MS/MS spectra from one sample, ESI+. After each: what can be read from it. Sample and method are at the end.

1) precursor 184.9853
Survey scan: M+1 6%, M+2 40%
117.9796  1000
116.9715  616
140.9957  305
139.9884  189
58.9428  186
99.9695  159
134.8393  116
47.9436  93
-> Likely inorganic or metal-containing ion. Estimated probability 0.80. RT 366 s. Collision energy 50.

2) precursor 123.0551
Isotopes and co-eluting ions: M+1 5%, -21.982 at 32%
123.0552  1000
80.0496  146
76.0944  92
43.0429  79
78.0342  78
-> Ion C6H7N2O+, likely [M+H]+ of C6H6N2O; structure open. Estimated probability 0.82. RT 356 s. Collision energy 50.
Peak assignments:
- m/z 78.0342 C5H4N+ loss of CH3NO
- m/z 80.0496 C5H6N+ loss of HNCO
- m/z 123.0552 C6H7N2O+ precursor
Ranked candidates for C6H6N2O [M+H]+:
- 0.32 Nicotinamide, NC(=O)c1cccnc1
- 0.07 Isonicotinamide, NC(=O)c1ccncc1
- 0.04 3-pyridin-3-yloxaziridine, c1cncc(C2NO2)c1
- 0.57 something else

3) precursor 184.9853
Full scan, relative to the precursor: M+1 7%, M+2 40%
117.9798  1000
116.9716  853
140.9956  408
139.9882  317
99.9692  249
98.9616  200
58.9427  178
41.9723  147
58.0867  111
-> Likely inorganic or metal-containing ion. Estimated probability 0.80. RT 361 s. Collision energy 50.

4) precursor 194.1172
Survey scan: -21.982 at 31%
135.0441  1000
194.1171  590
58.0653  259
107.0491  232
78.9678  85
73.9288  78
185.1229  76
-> Precursor loses C3H9N to 135.0441. RT 354 s. Collision energy 50.

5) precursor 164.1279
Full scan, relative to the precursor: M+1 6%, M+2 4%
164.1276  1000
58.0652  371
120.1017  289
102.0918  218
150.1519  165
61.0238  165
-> Ion C7H18NO3+, likely [M+H]+ of C7H17NO3; structure open. Estimated probability 0.74. RT 360 s. Collision energy 50.
Peak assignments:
- m/z 58.0652 C3H8N+
- m/z 102.0918 C5H12NO+ loss of C2H6O2
- m/z 120.1017 C5H14NO2+ loss of C2H4O
- m/z 164.1276 C7H18NO3+ precursor

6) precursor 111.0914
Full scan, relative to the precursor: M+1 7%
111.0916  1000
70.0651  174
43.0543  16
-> Ion formula C6H11N2+; adduct and structure open. This scan alone may not settle the call. Estimated probability 0.97. RT 362 s. Collision energy 50.
Peak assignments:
- m/z 43.0543 C3H7+ loss of C3H4N2
- m/z 70.0651 C4H8N+ loss of C2H3N
- m/z 111.0916 C6H11N2+ precursor

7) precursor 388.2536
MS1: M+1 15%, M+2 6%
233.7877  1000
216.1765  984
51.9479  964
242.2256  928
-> Ion formula probably C16H38NO9+. This scan alone may not settle the call. Much of the strong signal is not assigned to this ion. RT 359 s. Collision energy 50.

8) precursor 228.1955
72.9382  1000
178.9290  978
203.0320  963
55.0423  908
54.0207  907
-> Ion formula probably C13H26NO2+. Much of the strong signal is not assigned to this ion. The spectrum may be mixed. RT 367 s. Collision energy 50.

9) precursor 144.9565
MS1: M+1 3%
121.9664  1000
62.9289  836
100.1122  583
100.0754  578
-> Likely inorganic or metal-containing ion. This scan alone may not settle the call. Estimated probability 0.78. RT 366 s. Collision energy 50.

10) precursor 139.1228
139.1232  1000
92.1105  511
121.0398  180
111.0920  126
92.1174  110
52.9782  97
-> Ion formula C8H15N2+; adduct and structure open. This scan alone may not settle the call. The spectrum may be mixed. RT 358 s. Collision energy 50.

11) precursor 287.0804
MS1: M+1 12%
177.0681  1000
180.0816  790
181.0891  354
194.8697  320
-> Ion formula probably C9H21O6P2+. This scan alone may not settle the call. RT 367 s. Collision energy 50.

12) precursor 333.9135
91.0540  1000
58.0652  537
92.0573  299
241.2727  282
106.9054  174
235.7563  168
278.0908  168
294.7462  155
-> No confident match or formula. The spectrum may be mixed. RT 360 s. Collision energy 50.

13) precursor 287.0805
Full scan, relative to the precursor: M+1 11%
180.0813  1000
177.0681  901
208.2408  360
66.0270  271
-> Ion formula probably C9H21O6P2+. This scan alone may not settle the call. RT 357 s. Collision energy 50.

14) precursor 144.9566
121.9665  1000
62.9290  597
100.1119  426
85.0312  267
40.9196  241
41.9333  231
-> Likely inorganic or metal-containing ion. This scan alone may not settle the call. Estimated probability 0.78. The spectrum may be mixed. RT 356 s. Collision energy 50.

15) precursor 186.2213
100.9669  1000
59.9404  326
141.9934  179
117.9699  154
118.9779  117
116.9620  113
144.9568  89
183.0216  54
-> Ion formula probably C12H28N+. This scan alone may not settle the call. Much of the strong signal is not assigned to this ion. The spectrum may be mixed. RT 362 s. Collision energy 50.

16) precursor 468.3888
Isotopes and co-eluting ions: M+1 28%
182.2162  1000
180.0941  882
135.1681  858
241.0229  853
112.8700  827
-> Ion formula probably C24H54NO7+. This scan alone may not settle the call. Much of the strong signal is not assigned to this ion. RT 361 s. Collision energy 50.

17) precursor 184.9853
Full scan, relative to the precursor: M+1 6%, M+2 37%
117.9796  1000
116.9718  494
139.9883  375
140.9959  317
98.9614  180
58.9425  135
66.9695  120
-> Likely inorganic or metal-containing ion. Estimated probability 0.80. RT 356 s. Collision energy 50.

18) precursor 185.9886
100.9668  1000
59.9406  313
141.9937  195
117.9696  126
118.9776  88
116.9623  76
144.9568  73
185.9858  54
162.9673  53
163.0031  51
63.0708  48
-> Likely inorganic or metal-containing ion. Estimated probability 0.80. The spectrum may be mixed. RT 364 s. Collision energy 50.

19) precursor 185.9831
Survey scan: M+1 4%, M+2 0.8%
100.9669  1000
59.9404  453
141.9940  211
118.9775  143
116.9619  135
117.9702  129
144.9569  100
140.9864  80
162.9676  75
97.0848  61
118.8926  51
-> Likely inorganic or metal-containing ion. Estimated probability 0.80. RT 356 s. Collision energy 50.

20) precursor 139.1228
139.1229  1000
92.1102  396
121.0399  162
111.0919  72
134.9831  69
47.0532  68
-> Ion formula C8H15N2+; adduct and structure open. This scan alone may not settle the call. The spectrum may be mixed. RT 365 s. Collision energy 50.

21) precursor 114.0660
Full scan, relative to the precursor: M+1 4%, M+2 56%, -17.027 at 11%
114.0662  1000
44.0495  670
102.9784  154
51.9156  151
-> Ion C4H8N3O+, likely [M+H]+ of C4H7N3O; structure open. Estimated probability 0.73. RT 367 s. Collision energy 50.
Peak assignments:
- m/z 44.0495 C2H6N+ loss of C2H2N2O
- m/z 114.0662 C4H8N3O+ precursor
Ranked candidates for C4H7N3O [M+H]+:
- 0.26 Creatinine, CN1CC(=O)NC1=N
- 0.74 something else

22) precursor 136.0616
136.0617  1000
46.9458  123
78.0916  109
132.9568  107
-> Ion formula C5H6N5+; adduct and structure open. This scan alone may not settle the call. RT 364 s. Collision energy 50.

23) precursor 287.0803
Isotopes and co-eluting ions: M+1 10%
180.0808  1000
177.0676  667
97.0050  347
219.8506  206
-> Ion formula probably C9H21O6P2+. This scan alone may not settle the call. Much of the strong signal is not assigned to this ion. RT 362 s. Collision energy 50.

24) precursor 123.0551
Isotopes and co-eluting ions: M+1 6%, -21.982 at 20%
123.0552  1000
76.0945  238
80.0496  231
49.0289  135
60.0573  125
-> Ion formula C6H7N2O+; adduct and structure open. This scan alone may not settle the call. RT 365 s. Collision energy 50.

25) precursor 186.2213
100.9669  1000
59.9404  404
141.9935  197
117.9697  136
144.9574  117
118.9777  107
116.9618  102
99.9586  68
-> Ion formula probably C12H28N+. This scan alone may not settle the call. Much of the strong signal is not assigned to this ion. The spectrum may be mixed. RT 368 s. Collision energy 50.

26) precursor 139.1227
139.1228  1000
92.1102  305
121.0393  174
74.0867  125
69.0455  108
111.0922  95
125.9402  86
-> Ion formula C8H15N2+; adduct and structure open. This scan alone may not settle the call. The spectrum may be mixed. RT 369 s. Collision energy 50.

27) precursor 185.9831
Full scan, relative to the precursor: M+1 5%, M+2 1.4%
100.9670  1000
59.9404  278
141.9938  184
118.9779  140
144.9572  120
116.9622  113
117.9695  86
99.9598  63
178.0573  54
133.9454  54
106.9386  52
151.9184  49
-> Likely inorganic or metal-containing ion. Estimated probability 0.80. RT 361 s. Collision energy 50.

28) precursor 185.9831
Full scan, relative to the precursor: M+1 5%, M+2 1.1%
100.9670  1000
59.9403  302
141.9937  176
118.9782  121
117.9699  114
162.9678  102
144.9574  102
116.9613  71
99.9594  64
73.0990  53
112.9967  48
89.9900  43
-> Likely inorganic or metal-containing ion. Estimated probability 0.80. RT 366 s. Collision energy 50.

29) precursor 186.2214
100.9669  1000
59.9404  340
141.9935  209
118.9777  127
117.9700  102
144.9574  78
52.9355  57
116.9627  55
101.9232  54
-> Ion formula probably C12H28N+. This scan alone may not settle the call. Much of the strong signal is not assigned to this ion. The spectrum may be mixed. RT 357 s. Collision energy 50.

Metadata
Instrument: Thermo Orbitrap Exploris 240
Run type: blank
Project: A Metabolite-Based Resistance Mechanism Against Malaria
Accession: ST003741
